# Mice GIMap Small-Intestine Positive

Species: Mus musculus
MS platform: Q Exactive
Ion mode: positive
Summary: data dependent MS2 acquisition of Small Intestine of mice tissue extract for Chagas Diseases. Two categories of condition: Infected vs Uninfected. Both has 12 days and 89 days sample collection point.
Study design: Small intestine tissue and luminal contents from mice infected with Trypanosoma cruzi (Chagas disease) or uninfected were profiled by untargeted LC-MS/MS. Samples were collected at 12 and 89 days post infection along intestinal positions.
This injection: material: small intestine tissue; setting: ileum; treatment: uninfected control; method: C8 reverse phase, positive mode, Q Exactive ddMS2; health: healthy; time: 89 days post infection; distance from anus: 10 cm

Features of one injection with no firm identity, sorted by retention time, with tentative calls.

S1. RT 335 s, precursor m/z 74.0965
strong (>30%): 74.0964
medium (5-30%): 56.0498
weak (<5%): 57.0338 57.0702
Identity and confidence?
Best ion formula, uncertain: C4H12N+. Possibly formed in the source.

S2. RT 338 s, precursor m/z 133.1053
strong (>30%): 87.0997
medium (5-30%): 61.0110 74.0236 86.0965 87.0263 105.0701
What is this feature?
Composition C6H14NO2+; not identified further. What was isolated is the M+1 isotope of that ion.

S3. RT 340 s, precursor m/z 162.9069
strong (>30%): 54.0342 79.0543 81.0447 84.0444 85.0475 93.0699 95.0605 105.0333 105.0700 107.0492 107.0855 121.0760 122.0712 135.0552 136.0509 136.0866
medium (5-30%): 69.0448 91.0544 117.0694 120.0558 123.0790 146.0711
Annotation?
No confident formula. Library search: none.
